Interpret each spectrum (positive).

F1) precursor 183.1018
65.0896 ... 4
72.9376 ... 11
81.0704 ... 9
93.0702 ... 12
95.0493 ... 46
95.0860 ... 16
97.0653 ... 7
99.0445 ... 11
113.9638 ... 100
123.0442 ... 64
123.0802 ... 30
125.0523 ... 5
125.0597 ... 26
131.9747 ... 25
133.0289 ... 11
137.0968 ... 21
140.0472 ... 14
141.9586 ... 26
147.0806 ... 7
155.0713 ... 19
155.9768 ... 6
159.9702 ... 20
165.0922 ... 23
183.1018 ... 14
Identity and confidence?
Ion C10H15O3+, likely [M+H]+ of C10H14O3; structure open. RT = 2 s.
Fragment ions: 81.0704 C6H9+ | 93.0702 C7H9+ | 95.0493 C6H7O+ | 95.0860 C7H11+ | 97.0653 C6H9O+ | 99.0445 C5H7O2+ | 123.0442 C7H7O2+ | 125.0597 C7H9O2+ | 137.0968 C9H13O+ | 140.0472 C7H8O3+• | 147.0806 C10H11O+ | 155.0713 C8H11O3+ | 165.0922 C10H13O2+ | 183.1018 precursor

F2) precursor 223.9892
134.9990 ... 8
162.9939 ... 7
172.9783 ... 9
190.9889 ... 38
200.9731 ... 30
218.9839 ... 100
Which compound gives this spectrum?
Likely metal adduct ion. RT = 13 s

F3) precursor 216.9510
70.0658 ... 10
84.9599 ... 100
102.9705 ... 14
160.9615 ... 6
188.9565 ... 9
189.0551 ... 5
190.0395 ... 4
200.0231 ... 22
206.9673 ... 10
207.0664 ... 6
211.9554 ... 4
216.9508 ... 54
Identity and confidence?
Likely inorganic or metal-containing ion. RT = 13 s

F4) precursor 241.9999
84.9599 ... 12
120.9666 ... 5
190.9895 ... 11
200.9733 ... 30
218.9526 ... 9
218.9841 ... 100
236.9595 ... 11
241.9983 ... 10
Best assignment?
Likely inorganic or metal-containing ion. RT = 14 s

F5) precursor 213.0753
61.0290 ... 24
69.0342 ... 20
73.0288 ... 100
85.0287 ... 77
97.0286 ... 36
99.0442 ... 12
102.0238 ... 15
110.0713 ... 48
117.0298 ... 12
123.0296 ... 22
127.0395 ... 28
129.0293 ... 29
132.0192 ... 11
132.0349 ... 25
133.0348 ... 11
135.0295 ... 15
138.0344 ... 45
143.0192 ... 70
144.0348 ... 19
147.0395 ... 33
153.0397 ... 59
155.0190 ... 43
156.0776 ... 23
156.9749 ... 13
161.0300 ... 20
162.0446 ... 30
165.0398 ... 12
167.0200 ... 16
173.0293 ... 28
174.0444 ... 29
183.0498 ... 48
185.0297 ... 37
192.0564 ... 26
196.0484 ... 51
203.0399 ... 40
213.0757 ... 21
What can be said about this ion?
Tentative composition C6H14KN4O2+. This ion alone may not settle the call. Some main peaks are unassigned, so the spectrum may be mixed. RT = 14 s

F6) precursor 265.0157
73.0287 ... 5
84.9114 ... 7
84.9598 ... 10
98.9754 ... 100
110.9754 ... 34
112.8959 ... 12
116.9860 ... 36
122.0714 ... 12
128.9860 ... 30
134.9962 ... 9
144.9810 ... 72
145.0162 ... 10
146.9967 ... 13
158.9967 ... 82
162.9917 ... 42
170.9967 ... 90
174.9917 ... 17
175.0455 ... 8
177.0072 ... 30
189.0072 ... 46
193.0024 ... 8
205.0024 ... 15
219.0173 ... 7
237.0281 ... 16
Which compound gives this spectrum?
Reads as calcium adduct ion (CaC12H10O3Na+). RT = 14 s

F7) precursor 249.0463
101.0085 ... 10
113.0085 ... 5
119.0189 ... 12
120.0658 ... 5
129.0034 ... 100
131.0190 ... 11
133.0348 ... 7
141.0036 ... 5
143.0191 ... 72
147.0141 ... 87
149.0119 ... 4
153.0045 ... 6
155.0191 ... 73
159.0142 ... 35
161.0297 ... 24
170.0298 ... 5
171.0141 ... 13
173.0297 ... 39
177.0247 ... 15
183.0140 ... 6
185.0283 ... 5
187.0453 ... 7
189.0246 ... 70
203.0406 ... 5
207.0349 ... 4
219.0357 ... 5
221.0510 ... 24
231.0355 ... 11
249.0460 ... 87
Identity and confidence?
Losses from the precursor: H2O to 231.0355, CO to 221.0510, C2H4O2 to 189.0246. RT = 15 s

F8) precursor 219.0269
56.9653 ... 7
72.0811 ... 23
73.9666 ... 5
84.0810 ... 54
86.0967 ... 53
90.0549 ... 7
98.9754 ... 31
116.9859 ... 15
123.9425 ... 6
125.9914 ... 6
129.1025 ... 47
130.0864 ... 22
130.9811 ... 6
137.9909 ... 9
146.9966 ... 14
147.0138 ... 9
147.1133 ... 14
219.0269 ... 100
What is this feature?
Fragments with one fitting formula: 90.0549 C3H8NO2+. RT = 15 s

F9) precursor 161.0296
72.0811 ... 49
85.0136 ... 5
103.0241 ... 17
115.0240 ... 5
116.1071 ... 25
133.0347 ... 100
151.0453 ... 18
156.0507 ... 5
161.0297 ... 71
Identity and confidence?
Reads as magnesium adduct ion (MgC4H9O5+). This scan alone may not settle the call. RT = 15 s

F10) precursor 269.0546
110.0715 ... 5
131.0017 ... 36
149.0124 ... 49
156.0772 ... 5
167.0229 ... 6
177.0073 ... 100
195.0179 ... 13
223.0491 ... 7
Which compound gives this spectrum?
Likely metal adduct ion. RT = 16 s

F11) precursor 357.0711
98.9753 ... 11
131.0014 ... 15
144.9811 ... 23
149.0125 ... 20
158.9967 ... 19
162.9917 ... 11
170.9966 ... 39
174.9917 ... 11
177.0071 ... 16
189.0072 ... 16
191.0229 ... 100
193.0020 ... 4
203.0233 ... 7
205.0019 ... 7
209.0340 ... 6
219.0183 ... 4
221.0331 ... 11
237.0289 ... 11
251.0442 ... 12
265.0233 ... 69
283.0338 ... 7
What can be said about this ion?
Likely metal adduct ion. RT = 17 s

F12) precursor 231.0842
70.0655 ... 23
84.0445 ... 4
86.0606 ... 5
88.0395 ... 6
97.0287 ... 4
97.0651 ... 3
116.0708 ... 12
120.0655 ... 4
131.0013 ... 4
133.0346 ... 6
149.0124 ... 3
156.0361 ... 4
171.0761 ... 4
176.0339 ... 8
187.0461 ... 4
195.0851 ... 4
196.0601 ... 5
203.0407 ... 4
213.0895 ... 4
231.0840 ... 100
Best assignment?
Fragments with one fitting formula: 120.0655 C4H10NO3+, 88.0395 C3H6NO2+, 86.0606 C4H8NO+, 84.0445 C4H6NO+, 70.0655 C4H8N+. Commonly read as 84.0445 (glutamate or glutamine fragment), 70.0655 (proline immonium), though other structures fit. RT = 18 s

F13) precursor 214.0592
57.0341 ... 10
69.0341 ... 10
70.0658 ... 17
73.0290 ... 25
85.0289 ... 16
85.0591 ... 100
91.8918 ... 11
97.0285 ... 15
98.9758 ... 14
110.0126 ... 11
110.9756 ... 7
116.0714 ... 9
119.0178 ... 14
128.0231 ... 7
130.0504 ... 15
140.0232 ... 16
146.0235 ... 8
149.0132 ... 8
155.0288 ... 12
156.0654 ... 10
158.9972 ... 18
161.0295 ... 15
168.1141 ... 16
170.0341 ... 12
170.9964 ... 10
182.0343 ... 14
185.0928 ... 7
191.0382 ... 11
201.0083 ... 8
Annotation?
Ion formula C6H13KN3O3+; adduct and structure open. This ion alone may not settle the call. Some main peaks are unassigned, so the spectrum may be mixed. RT = 19 s

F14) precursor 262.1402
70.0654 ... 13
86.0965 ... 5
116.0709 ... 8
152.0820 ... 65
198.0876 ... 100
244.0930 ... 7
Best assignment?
Tentative composition C10H20N3O5+. This ion alone may not settle the call. RT = 21 s.
Fragment ions: 70.0654 C4H8N+ | 86.0965 C5H12N+ | 116.0709 C5H10NO2+ | 152.0820 C7H10N3O+ | 198.0876 C8H12N3O3+

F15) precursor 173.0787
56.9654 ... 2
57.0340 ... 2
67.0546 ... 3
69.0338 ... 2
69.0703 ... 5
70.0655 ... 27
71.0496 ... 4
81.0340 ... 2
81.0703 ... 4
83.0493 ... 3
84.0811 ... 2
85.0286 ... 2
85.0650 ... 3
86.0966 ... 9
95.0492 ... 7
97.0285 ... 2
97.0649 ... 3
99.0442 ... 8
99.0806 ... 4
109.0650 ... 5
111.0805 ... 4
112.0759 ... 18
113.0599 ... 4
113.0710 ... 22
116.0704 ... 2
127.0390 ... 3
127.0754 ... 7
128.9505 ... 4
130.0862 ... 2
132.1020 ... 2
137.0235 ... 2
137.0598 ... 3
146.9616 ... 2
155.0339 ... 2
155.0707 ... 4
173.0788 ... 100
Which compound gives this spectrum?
Fragments with one fitting formula: 127.0390 C6H7O3+, 116.0704 C5H10NO2+, 113.0710 C5H9N2O+, 99.0442 C5H7O2+, 97.0285 C5H5O2+, 70.0655 C4H8N+. Commonly read as 70.0655 (proline immonium), though other structures fit. RT = 23 s

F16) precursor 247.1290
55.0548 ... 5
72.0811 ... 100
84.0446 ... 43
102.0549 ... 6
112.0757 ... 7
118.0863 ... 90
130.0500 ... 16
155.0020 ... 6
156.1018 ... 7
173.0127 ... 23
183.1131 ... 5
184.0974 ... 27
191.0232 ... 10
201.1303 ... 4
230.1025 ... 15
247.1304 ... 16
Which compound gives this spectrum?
[M+H]+ of C10H18N2O5; best candidate, uncertain: gamma-glutamylvaline, CC(C)C(NC(=O)CCC(N)C(=O)O)C(=O)O. Likely class: Carboxylic acids and derivatives. RT = 24 s.
Fragment ions: 55.0548 C4H7+ | 72.0811 C4H10N+ | 84.0446 C4H6NO+ | 102.0549 C4H8NO2+ | 112.0757 C6H10NO+ | 118.0863 C5H12NO2+ | 130.0500 C5H8NO3+ | 156.1018 C8H14NO2+ | 183.1131 C9H15N2O2+ | 184.0974 C9H14NO3+ | 230.1025 C10H16NO5+ | 247.1304 precursor
Chance of each structure for C10H18N2O5 [M+H]+: gamma-glutamylvaline, CC(C)C(NC(=O)CCC(N)C(=O)O)C(=O)O 0.70 | 2-amino-5-[[(1S)-1-carboxybutyl]amino]-5-oxopentanoic acid, CCCC(NC(=O)CCC(N)C(=O)O)C(=O)O 0.04 | not listed 0.26

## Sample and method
Species: Homo sapiens
Acquired on: Q Exactive
Material: skin swab
Project: Pharm vs Control Skin study
Repository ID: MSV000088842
